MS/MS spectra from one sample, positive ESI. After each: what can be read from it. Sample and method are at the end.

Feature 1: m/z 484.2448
156.0816 15 C11H10N+
180.1067 7
271.1458 9 C16H19N2O2+
299.1425 11 C17H19N2O3+
330.1610 9
331.1682 28 C18H23N2O4+
332.1704 7
353.2519 18 C24H33O2+
358.1543 35 C19H22N2O5+•
359.1620 100 C19H23N2O5+
360.1662 22
371.2600 46
372.2650 8
482.3242 10
Assignment: Best ion formula, uncertain: C26H34N3O6+. This scan alone may not settle the call. RT = 4.7 min

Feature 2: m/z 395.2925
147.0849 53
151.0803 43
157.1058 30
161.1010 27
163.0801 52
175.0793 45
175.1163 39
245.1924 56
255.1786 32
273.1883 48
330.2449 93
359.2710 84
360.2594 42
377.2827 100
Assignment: Ion formula C22H39N2O4+; adduct and structure open. This scan alone may not settle the call. Some main peaks are unassigned, so the spectrum may be mixed. RT = 4.9 min

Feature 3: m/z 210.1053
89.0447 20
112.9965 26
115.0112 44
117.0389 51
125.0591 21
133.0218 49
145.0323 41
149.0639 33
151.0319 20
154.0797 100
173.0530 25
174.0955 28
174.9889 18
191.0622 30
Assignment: Precursor loses C3H9N to 151.0319. Formula: undetermined. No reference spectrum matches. RT = 4.5 min

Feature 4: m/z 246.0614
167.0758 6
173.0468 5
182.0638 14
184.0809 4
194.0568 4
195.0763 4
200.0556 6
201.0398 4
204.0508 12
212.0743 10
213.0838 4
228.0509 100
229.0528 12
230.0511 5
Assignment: Precursor loses H2O to 228.0509, C2H2O to 204.0508. Tentative formulas, best first: C9H12NO7+, score 0.95. Top candidate: [M+H]+ of C9H11NO7. Assuming C9H12NO7+: main product ions: 228.0509 C9H10NO6+, 204.0508 C7H10NO6+, 200.0556 C8H10NO5+, 173.0468 C7H9O5+. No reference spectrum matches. RT = 4.4 min

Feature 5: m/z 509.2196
137.0652 3
180.1056 11
184.0776 10
411.2535 100 C24H36NaO4+ (loss of H2O4S)
412.2573 25
413.2641 5
429.2641 31 C24H38NaO5+ (loss of SO3)
430.2681 7
506.2647 4
506.3199 4
507.2788 5
507.3220 6
Assignment: C24H38NaO8S+; most likely C24H38O8S as [M+Na]+. No structure assigned. This scan alone may not settle the call. RT = 4.7 min

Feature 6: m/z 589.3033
299.1422 22 C17H19N2O3+
346.1942 11 C22H24N3O+
348.2100 21 C22H26N3O+
392.1989 13 C23H26N3O3+
405.2070 7
406.2144 18 C24H28N3O3+
421.2380 20
422.2411 6
447.2182 7 C28H31O5+
464.2202 100 C26H30N3O5+
465.2265 89 C26H31N3O5+•
466.2346 91 C26H32N3O5+
467.2380 22
589.3029 31 precursor
Assignment: C33H41N4O6+; most likely C33H40N4O6 as [M+H]+. No structure assigned. RT = 4.9 min.
Possible structures for C33H40N4O6 [M+H]+ (probability): CC=C1C(=CC2=NC(=Cc3[nH]c(CC4NC(=O)C(CC)=C4C)c(C)c3CCC(=O)O)C(CCC(=O)O)=C2C)NC(=O)C1C (in silico) 13%; other 87%

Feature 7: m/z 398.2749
103.0807 6
109.1050 3
131.0753 27
331.2122 100 C17H31O6+ (loss of CH9NO2)
346.0896 4
395.2427 4
396.2455 6
Assignment: C18H40NO8+; most likely C18H36O8 as [M+NH4]+. No structure assigned. This ion alone may not settle the call. RT = 4.4 min

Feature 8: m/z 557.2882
144.1063 13
148.0084 100 C5H5N2NaS+•
192.1052 22 C8H18NO2S+
288.1982 15 C18H26NO2+
373.2014 33
396.1844 17 C18H31NNaO5S+
428.2101 15
457.3314 16 C24H45N2O6+ (loss of CHNaO2S)
498.2125 34
499.2174 11
536.2369 12
554.2462 56
555.2488 30
557.2878 99 precursor
Assignment: C25H46N2NaO8S+; most likely C25H46N2O8S as [M+Na]+. No structure assigned. This ion alone may not settle the call. RT = 4.7 min

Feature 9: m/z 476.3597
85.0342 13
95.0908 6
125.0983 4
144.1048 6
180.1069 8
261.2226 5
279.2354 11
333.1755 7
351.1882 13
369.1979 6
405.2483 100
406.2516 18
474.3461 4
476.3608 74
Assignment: Best ion formula, uncertain: C25H50NO7+. Some main peaks are unassigned, so the spectrum may be mixed. RT = 4.4 min

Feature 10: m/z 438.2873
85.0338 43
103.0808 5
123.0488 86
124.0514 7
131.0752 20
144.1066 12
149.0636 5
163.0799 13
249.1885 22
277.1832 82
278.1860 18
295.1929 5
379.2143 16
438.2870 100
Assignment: Best ion formula, uncertain: C24H40NO6+. This scan alone may not settle the call. RT = 4.8 min

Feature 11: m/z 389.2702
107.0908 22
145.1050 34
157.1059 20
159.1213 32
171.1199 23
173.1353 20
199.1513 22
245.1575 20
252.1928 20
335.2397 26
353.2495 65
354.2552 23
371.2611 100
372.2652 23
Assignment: Ion formula C24H37O4+; adduct and structure open. This scan alone may not settle the call. Some main peaks are unassigned, so the spectrum may be mixed. RT = 4.7 min

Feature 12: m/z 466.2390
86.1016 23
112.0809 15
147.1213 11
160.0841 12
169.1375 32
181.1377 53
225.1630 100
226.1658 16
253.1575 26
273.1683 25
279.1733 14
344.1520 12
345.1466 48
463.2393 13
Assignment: Best ion formula, uncertain: C23H36N3O5S+. This scan alone may not settle the call. RT = 4.6 min

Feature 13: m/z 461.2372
85.0334 8
116.0748 4
144.1063 13
148.0094 7
180.1064 4
228.0527 12
331.2134 11
389.2163 86 C17H34NaO8+ (loss of C3H4O2)
390.2202 16
403.2329 10
458.3476 18
459.2451 6
459.3552 7
461.2379 100 precursor
Assignment: Best ion formula, uncertain: C20H38NaO10+. RT = 4.7 min.
Possible structures for C20H38O10 [M+Na]+ (probability): C=CCOCCOCCOCCOCCOCCOCCOCCOCCC(=O)O 47%; other 53%

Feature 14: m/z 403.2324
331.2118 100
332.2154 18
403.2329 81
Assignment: C18H36NaO8+; most likely C18H36O8 as [M+Na]+. No structure assigned. RT = 4.4 min.
Possible structures for C18H36O8 [M+Na]+ (probability): CC(O)COC(C)COC(C)COC(C)COC(C)COCCC(=O)O 30%; CCC(C)COCCOCCOCCOCCOCCOCCC(=O)O 12%; CC(O)COC(C)COC(C)COC(C)COC(C)COC(C)C(=O)O (in silico) 3%; other 55%

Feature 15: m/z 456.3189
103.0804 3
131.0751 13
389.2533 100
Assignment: C21H46NO9+; most likely C21H42O9 as [M+NH4]+. No structure assigned. This scan alone may not settle the call. RT = 4.8 min

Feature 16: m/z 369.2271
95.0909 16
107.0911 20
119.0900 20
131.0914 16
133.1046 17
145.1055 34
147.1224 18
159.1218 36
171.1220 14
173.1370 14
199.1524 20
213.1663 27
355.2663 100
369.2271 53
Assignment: Ion formula C18H34NaO6+; adduct and structure open. This ion alone may not settle the call. Some main peaks are unassigned, so the spectrum may be mixed. RT = 4.8 min

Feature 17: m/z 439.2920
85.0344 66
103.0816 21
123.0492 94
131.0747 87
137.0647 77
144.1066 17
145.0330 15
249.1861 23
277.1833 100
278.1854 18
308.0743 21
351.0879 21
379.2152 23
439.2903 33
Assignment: Best ion formula, uncertain: C21H43O9+. This ion alone may not settle the call. Some main peaks are unassigned, so the spectrum may be mixed. RT = 4.9 min

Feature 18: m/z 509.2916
85.0338 22
126.0271 38
144.1057 12
180.1062 28 C7H18NO2S+
259.1934 22 C14H27O4+
297.2078 11 C17H29O4+
330.1755 12 C16H28NO4S+
343.1685 26
344.1740 11
351.1906 10
383.2957 11
384.2777 77 C21H38NO5+
385.2803 28
509.2912 100 precursor
Assignment: C23H45N2O8S+; most likely C23H44N2O8S as [M+H]+. No structure assigned. RT = 4.4 min.
Possible structures for C23H44N2O8S [M+H]+ (probability): C[N+](C)(C)CC(CC(=O)[O-])OC(=O)CCCCCCCCCCCCC(=O)NCCS(=O)(=O)O (in silico) 23%; other 77%

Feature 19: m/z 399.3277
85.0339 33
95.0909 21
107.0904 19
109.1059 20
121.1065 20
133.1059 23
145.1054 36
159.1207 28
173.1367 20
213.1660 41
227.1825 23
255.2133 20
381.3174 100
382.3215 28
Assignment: Ion formula C27H43O2+; adduct and structure open. This scan alone may not settle the call. Some main peaks are unassigned, so the spectrum may be mixed. RT = 4.9 min

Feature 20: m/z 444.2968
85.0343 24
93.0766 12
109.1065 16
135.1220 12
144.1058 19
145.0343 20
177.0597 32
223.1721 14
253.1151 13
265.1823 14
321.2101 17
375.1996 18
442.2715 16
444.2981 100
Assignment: Formula: undetermined. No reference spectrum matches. RT = 4.4 min

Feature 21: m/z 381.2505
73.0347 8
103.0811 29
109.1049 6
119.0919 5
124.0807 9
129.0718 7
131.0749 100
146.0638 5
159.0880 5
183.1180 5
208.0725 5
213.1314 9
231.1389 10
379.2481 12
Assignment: Best ion formula, uncertain: C18H37O8+. This ion alone may not settle the call. Some main peaks are unassigned, so the spectrum may be mixed. RT = 4.5 min

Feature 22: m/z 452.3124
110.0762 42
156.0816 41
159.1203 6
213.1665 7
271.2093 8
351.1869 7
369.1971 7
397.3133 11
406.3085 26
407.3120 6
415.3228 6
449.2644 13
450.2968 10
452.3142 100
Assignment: Best ion formula, uncertain: C24H42N3O5+. RT = 4.6 min

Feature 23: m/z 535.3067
85.0337 9
121.1059 10
126.0265 29 C5H6N2S+•
135.1217 5
144.1058 11
147.1220 7 C8H19S+
213.1684 5 C13H25S+
249.1886 27 C13H29O2S+
409.3098 13
410.2926 64 C23H40NO5+
411.2969 18
463.2890 9 C22H43N2O6S+ (loss of C3H4O2)
533.3440 8
535.3073 100 precursor
Assignment: Best ion formula, uncertain: C25H47N2O8S+. RT = 4.6 min.
Possible structures for C25H46N2O8S [M+H]+ (probability): C[N+](C)(C)CC(CC(=O)[O-])OC(=O)CCCCCCCC=CCCCCCC(=O)NCCS(=O)(=O)O (in silico) 22%; other 78%

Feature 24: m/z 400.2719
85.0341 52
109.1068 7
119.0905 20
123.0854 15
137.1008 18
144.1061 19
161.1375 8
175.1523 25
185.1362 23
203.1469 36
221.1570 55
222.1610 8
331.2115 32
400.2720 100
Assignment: Ion formula C21H38NO6+; adduct and structure open. Some main peaks are unassigned, so the spectrum may be mixed. RT = 4.7 min

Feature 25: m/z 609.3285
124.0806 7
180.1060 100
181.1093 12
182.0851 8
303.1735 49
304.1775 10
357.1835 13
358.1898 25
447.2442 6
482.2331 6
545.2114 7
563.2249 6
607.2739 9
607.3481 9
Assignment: C33H45N4O7+; most likely C33H44N4O7 as [M+H]+. No structure assigned. RT = 4.7 min

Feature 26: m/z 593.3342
343.1683 100 C19H23N2O4+
344.1746 76 C19H24N2O4+•
345.1783 16
466.2358 7 C26H32N3O5+
467.2425 7 C28H35O6+
468.2509 17 C26H34N3O5+
469.2575 13 C26H35N3O5+•
470.2617 4
591.3194 19
593.3348 28 precursor
Assignment: C33H45N4O6+; most likely C33H44N4O6 as [M+H]+. No structure assigned. Likely class: Tetrapyrroles and derivatives. RT = 4.4 min.
Possible structures for C33H44N4O6 [M+H]+ (probability): CCC1=C(C)C(=O)NC1CC1=NC(=Cc2[nH]c(CC3NC(=O)C(CC)C3C)c(C)c2CCC(=O)O)C(CCC(=O)O)=C1C (in silico) 12%; CCC=C(C)C(Cc1[nH]c(C=C2N=C(CC3NC(=O)C(C)=C3CC)C(C)=C2CCC(=O)O)c(CCC(=O)O)c1C)NC=O 4%; other 84%

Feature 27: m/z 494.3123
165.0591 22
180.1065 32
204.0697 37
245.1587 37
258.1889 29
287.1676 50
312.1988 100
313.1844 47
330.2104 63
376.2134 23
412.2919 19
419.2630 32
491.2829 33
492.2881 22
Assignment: Best ion formula, uncertain: C27H44NO7+. This spectrum alone may not be enough to confirm it. RT = 4.7 min

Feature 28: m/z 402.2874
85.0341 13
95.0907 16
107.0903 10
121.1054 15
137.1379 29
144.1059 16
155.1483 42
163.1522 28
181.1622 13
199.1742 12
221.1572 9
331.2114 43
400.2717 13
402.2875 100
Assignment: Best ion formula, uncertain: C21H40NO6+. This scan alone may not settle the call. Some main peaks are unassigned, so the spectrum may be mixed. RT = 4.8 min

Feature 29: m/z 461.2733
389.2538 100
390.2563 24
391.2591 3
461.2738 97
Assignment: C21H42NaO9+; most likely C21H42O9 as [M+Na]+. No structure assigned. This scan alone may not settle the call. RT = 4.8 min.
Possible structures for C21H42O9 [M+Na]+ (probability): CCCCCCOCCOCCOCCOCCOCCOCCOCCC(=O)O 35%; CC(O)COC(C)COC(C)COC(C)COC(C)COC(C)COCCC(=O)O 15%; other 50%

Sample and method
Organism: Mus musculus
Acquired on: impact
Preparation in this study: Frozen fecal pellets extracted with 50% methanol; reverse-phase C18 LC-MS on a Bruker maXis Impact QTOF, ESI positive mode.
Time: day 35 post-infection
Extract: 50% methanol
Method: LC-MS C18 positive ESI, maXis Impact
Treatment: Trypanosoma cruzi infection (CL+Luc)
Health: Chagas disease (infected)
Infection phase: post
Latitude and longitude as deposited: 32.84 N, 117.26 W
Material: feces
Accession: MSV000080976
